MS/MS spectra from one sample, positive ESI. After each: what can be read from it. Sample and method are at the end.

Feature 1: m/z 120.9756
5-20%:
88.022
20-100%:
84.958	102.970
Reads as inorganic or metal-containing ion. A better scan would help confirm this. Estimated probability 0.78. Eluted at 0.8 min.

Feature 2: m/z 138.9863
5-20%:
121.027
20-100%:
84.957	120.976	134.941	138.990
Reads as inorganic or metal-containing ion. A better scan would help confirm this. Estimated probability 0.74. Eluted at 0.8 min.

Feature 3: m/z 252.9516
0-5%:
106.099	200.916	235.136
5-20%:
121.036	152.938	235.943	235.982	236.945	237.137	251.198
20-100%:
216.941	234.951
Reads as inorganic or metal-containing ion. Estimated probability 0.80. Eluted at 0.9 min.

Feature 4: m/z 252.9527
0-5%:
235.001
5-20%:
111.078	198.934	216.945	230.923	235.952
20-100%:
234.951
Reads as inorganic or metal-containing ion. Estimated probability 0.80. Eluted at 0.9 min.

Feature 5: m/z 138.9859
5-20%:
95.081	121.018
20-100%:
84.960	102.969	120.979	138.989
Reads as inorganic or metal-containing ion. A better scan would help confirm this. Estimated probability 0.75. Eluted at 0.9 min.

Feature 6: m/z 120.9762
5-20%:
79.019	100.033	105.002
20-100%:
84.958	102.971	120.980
Reads as inorganic or metal-containing ion. A better scan would help confirm this. Estimated probability 0.67. Eluted at 0.9 min.

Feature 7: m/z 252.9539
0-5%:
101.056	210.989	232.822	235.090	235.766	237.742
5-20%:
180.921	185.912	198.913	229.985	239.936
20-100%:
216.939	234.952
Reads as inorganic or metal-containing ion. A better scan would help confirm this. Estimated probability 0.72. Eluted at 0.9 min.

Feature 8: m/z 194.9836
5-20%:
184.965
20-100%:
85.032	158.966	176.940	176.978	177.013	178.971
Reads as inorganic or metal-containing ion. A better scan would help confirm this. Estimated probability 0.78. Eluted at 1.0 min.

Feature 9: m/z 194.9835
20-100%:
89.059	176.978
Reads as inorganic or metal-containing ion. A better scan would help confirm this. Estimated probability 0.78. Eluted at 1.0 min.

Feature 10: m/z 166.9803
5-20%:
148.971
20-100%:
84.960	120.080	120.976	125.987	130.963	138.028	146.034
Reads as inorganic or metal-containing ion. A better scan would help confirm this. Estimated probability 0.78. Eluted at 1.0 min.

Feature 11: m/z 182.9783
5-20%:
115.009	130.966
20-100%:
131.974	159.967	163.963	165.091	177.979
Reads as inorganic or metal-containing ion. A better scan would help confirm this. Estimated probability 0.77. Eluted at 1.1 min.

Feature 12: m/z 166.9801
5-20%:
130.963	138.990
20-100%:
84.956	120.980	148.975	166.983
Reads as inorganic or metal-containing ion. Estimated probability 0.80. Eluted at 1.1 min.

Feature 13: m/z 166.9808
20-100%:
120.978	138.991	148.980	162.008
Reads as inorganic or metal-containing ion. Estimated probability 0.80. Eluted at 1.1 min.

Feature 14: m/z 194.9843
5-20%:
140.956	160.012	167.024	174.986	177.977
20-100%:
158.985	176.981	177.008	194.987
Reads as inorganic or metal-containing ion. Estimated probability 0.80. Eluted at 1.1 min.

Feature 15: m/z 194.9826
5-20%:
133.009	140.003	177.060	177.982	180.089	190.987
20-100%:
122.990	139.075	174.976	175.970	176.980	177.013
Reads as inorganic or metal-containing ion. A better scan would help confirm this. Estimated probability 0.77. Eluted at 1.2 min.

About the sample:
Species: Homo sapiens
Acquired on: maXis
Preparation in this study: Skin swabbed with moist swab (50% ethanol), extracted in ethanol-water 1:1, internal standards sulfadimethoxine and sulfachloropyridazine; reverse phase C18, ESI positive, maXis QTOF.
Method: C18 reverse phase, ESI positive, maXis
Material: facial skin swab
Extract: ethanol-water 1:1
Clinical group: healthy
Dataset: Shiseido skin samples
